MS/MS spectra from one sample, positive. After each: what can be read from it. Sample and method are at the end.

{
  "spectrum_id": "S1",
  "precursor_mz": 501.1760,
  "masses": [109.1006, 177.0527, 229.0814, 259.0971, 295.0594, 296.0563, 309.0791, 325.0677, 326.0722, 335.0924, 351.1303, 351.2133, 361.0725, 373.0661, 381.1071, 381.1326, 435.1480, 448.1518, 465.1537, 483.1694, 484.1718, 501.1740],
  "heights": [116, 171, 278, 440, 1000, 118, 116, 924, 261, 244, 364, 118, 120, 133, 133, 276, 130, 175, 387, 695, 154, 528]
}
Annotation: Ion formula C26H29O10+; adduct and structure open. A better scan would help confirm this. Observed at 4.2 min.

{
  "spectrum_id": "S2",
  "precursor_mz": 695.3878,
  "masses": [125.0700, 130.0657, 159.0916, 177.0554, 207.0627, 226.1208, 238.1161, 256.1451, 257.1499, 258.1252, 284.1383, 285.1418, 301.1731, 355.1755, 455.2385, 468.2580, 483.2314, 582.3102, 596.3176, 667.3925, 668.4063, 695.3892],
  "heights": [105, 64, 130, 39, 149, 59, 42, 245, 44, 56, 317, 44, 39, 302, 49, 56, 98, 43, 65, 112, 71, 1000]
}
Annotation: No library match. No confident formula. Mass differences fit CO to 667.3925. Low-mass fragments fit 159.0916 C10H11N2+. Observed at 4.4 min.

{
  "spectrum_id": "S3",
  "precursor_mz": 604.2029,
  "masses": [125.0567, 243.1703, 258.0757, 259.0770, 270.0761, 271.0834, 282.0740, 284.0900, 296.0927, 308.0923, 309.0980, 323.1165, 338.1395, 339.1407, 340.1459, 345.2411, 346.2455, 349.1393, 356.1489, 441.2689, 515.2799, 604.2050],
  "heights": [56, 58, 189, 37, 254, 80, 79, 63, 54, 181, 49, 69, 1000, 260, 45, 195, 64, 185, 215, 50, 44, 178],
  "ann": ["", "", "C14H12NO4+", "", "C15H12NO4+", "", "", "C16H14NO4+", "", "C18H14NO4+", "", "", "C20H20NO4+", "", "", "", "", "", "C20H22NO5+", "", "", "C29H34NO13+ precursor"]
}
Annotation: Likely formula C29H33NO13 ([M+H]+, ion C29H34NO13+). (p = 0.82). Observed at 4.4 min.

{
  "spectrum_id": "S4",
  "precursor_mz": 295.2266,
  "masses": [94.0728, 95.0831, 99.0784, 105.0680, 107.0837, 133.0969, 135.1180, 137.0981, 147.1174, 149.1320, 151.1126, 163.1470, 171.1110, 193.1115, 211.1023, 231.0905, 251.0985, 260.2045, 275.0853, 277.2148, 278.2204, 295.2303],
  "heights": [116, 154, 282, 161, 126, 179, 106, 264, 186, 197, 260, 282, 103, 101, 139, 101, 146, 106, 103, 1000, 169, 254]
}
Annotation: Ion formula C18H31O3+; adduct and structure open. Observed at 4.5 min.

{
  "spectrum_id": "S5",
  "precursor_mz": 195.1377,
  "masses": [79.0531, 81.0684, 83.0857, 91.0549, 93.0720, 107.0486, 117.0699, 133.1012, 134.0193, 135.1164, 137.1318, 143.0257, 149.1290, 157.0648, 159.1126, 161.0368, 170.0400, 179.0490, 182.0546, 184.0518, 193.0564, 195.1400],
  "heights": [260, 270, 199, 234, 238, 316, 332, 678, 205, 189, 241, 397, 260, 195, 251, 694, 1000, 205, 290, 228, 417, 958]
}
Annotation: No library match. No confident formula. Mass differences fit C2H4O2 to 135.1164. Low-mass fragments fit 137.1318 C10H17+, 135.1164 C10H15+, 133.1012 C10H13+, 83.0857 C6H11+. Observed at 4.5 min.

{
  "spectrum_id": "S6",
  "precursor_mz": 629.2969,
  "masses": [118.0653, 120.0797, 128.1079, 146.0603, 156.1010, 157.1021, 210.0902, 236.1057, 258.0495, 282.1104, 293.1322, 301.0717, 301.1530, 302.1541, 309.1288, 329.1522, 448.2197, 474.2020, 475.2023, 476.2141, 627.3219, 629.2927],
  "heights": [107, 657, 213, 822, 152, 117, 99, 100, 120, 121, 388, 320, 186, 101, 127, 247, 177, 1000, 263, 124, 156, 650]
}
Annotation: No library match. No confident formula. Low-mass fragments fit 118.0653 C8H8N+. Observed at 4.5 min.

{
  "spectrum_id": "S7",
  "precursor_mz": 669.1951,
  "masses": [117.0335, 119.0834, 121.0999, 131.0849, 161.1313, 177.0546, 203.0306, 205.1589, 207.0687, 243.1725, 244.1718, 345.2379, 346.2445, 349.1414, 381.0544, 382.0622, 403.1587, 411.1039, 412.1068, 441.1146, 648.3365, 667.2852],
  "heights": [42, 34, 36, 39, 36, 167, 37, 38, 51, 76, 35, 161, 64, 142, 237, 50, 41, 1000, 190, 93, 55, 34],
  "ann": ["C8H5O+", "", "", "", "", "", "", "", "", "", "", "", "", "", "", "", "", "", "", "", "", ""]
}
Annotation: Tentative composition C34H33N6O5S2+. (p = 0.58). Observed at 4.6 min.

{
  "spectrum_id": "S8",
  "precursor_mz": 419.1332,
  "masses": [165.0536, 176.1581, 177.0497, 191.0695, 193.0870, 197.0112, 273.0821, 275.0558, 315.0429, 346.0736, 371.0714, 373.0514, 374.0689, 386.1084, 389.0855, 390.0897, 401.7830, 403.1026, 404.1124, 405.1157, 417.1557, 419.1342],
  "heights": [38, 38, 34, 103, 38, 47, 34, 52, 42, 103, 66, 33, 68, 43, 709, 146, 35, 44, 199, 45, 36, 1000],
  "ann": ["C9H9O3+", "", "", "C11H11O3+", "", "", "", "", "", "", "", "", "", "", "C19H17O9+ (C2H6 lost)", "", "", "C20H19O9+ (CH4 lost)", "", "", "", "C21H23O9+ precursor"]
}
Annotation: Likely formula C21H22O9 ([M+H]+, ion C21H23O9+). Likely class: Flavonoids. (p = 0.83). Observed at 4.6 min.

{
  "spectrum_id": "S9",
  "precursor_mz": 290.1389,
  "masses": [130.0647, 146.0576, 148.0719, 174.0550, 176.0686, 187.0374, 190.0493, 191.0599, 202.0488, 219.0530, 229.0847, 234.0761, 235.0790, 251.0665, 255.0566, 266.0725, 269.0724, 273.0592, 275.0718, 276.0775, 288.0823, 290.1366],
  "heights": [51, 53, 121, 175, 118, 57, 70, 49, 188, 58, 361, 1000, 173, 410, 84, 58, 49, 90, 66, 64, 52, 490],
  "ann": ["C9H8N+ (C7H12O4 lost)", "", "", "C10H8NO2+ (C6H12O2 lost)", "", "", "C10H8NO3+ (C6H12O lost)", "", "C11H8NO3+ (C5H12O lost)", "", "C14H13O3+ (C2H7NO lost)", "C12H12NO4+ (C4H8 lost)", "", "", "", "", "", "", "", "", "", "C16H20NO4+ precursor"]
}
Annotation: Likely formula C16H19NO4 ([M+H]+, ion C16H20NO4+). (p = 0.85). Observed at 4.7 min.

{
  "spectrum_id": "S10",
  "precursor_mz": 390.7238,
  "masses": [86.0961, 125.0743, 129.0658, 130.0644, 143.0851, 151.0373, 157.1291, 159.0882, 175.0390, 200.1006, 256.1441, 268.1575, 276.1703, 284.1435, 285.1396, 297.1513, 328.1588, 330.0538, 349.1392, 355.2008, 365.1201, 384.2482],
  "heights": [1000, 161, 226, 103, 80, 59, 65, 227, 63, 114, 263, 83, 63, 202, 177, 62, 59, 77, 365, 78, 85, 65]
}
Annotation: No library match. No confident formula. Low-mass fragments fit 143.0851 C11H11+, 130.0644 C9H8N+, 129.0658 C5H9N2O2+, 86.0961 C5H12N+. Observed at 4.8 min.

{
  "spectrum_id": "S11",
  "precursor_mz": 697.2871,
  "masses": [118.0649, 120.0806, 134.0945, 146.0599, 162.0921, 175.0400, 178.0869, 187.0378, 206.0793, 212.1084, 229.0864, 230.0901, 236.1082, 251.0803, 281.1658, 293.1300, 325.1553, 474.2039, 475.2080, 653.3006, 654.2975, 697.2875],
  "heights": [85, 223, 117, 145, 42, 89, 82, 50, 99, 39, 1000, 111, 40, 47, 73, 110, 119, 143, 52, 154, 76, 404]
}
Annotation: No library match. No confident formula. Low-mass fragments fit 120.0806 C8H10N+, 118.0649 C8H8N+. Observed at 4.8 min.

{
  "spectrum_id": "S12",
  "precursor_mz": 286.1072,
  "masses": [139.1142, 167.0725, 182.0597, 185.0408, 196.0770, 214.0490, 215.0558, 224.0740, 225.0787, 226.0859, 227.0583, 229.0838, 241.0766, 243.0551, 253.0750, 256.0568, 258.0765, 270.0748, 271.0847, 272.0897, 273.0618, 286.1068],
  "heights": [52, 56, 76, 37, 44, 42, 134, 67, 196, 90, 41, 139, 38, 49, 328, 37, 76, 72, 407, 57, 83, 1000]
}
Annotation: Ion formula C16H16NO4+; adduct and structure open. A better scan would help confirm this. Observed at 4.9 min.

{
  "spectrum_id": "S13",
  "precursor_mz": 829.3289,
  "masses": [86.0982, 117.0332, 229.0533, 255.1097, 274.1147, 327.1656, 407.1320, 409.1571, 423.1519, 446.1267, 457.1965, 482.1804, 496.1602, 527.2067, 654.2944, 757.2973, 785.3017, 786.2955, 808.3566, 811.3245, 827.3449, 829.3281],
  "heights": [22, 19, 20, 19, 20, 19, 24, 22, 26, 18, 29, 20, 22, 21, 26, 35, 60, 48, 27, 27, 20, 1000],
  "ann": ["", "C8H5O+", "", "", "", "", "", "", "", "", "", "", "", "", "", "", "", "C41H43N6NaO9+•", "", "", "", "C42H46N8NaO9+ precursor"]
}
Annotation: Tentative composition C42H46N8NaO9+. Another ion of the same compound would help confirm this. (p = 0.76). Observed at 5.0 min.

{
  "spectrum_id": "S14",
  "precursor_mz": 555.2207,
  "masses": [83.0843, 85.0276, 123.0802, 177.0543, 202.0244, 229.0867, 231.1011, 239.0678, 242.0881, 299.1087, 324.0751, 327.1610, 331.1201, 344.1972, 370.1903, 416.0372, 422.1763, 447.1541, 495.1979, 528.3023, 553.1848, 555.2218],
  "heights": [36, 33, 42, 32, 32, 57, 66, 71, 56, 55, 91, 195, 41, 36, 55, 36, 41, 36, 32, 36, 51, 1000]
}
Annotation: Tentative composition C28H36NaO10+. A better scan would help confirm this. Observed at 5.0 min.

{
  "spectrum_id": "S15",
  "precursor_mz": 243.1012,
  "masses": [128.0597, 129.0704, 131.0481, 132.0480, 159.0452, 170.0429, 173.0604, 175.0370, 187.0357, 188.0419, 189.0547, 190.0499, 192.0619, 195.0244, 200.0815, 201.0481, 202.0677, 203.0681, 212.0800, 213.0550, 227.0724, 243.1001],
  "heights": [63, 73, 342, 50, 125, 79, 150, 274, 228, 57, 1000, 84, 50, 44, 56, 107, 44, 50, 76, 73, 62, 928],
  "ann": ["", "C10H9+ (C5H6O3 lost)", "C9H7O+ (C6H8O2 lost)", "", "", "", "C11H9O2+ (C4H6O lost)", "", "", "", "C11H9O3+ (C4H6 lost)", "", "", "", "", "", "", "", "", "C13H9O3+ (C2H6 lost)", "", "C15H15O3+ precursor"]
}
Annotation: Likely formula C15H14O3 ([M+H]+, ion C15H15O3+). A better scan would help confirm this. (p = 0.78). Observed at 5.2 min.
Possible structures for C15H16O4 [M+H-H2O]+ (probability): Auraptenol, C=C(C)C(O)Cc1c(OC)ccc2ccc(=O)oc12 (0.18) | Micromarin F, COc1ccc2ccc(=O)oc2c1CC=C(C)CO (0.04) | Isomeranzin, COc1ccc2ccc(=O)oc2c1CC(=O)C(C)C (0.03) | something else (0.75)

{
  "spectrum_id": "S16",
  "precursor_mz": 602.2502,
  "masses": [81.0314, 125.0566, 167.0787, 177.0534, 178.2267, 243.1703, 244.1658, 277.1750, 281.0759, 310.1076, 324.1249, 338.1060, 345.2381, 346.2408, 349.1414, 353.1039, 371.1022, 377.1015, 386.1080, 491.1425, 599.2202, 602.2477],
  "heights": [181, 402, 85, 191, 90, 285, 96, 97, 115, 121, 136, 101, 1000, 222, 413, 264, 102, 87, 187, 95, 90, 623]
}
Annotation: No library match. No confident formula. Observed at 5.2 min.

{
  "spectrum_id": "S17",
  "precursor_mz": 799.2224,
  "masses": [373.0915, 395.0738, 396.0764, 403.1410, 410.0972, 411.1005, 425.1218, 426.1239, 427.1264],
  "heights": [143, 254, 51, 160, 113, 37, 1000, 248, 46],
  "ann": ["C19H17O8+", "", "", "", "", "", "", "", ""]
}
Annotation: Tentative composition C40H40NaO16+. (p = 0.90). Observed at 5.2 min.

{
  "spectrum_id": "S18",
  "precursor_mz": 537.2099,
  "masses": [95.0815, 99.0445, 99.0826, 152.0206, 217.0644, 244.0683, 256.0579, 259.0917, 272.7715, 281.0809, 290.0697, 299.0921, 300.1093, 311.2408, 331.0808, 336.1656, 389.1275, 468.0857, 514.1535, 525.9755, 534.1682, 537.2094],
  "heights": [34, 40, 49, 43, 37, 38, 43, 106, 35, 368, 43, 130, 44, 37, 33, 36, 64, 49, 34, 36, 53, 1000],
  "ann": ["", "C5H7O2+", "", "", "C16H9O+", "", "C11H12O7+•", "", "", "C17H13O4+", "", "C17H15O5+", "", "", "C17H15O7+", "", "", "", "", "", "", "C28H34NaO9+ precursor"]
}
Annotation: Tentative composition C28H34NaO9+. A better scan would help confirm this. (p = 0.81). Observed at 5.3 min.

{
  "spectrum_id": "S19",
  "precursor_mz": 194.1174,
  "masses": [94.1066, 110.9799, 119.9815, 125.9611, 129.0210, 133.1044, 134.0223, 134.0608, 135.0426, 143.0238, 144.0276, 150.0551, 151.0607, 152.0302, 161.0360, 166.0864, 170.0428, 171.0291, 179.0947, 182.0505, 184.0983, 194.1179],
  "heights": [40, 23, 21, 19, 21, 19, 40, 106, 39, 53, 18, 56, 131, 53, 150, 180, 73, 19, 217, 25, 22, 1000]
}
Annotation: Tentatively Ethyl 4-(dimethylamino)benzoate, CCOC(=O)c1ccc(N(C)C)cc1 or a related isomer (C11H15NO2, [M+H]+). Observed at 5.4 min.

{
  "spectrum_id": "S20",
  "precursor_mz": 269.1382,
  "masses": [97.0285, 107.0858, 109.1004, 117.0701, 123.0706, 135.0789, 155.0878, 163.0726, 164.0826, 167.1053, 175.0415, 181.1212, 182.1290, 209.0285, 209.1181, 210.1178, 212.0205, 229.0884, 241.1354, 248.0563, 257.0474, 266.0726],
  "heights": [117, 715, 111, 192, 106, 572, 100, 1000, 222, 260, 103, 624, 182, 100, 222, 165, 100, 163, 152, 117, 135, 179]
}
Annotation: Tentative composition C14H21O5+. A better scan would help confirm this. Some main peaks are unassigned, so the spectrum may be mixed. Observed at 5.5 min.

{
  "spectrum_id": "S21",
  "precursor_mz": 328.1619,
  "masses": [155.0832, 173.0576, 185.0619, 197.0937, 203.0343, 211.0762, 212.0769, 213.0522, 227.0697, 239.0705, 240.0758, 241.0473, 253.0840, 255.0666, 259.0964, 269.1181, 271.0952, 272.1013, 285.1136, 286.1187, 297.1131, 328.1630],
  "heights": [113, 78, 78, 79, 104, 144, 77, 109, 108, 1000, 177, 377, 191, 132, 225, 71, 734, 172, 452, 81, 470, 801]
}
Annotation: Probably not a sample metabolite as such: calcium adduct ion, CaC15H30NO2S+. (p = 0.56). Observed at 5.5 min.

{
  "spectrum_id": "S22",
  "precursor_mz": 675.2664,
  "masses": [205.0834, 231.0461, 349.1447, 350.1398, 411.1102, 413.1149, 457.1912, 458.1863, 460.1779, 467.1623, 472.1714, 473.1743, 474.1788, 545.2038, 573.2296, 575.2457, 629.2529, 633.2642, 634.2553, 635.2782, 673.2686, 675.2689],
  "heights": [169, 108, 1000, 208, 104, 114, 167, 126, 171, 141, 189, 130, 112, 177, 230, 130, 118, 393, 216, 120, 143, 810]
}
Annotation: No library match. No confident formula. Observed at 5.5 min.

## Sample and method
Organism: Citrus sinensis
Instrument: maXis 4G
Preparation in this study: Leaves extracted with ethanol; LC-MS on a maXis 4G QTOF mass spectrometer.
Study design: Leaf tissue of sweet orange trees from orchards was profiled by untargeted metabolomics. Trees include huanglongbing (greening) affected trees and survivor trees with modest decline.
This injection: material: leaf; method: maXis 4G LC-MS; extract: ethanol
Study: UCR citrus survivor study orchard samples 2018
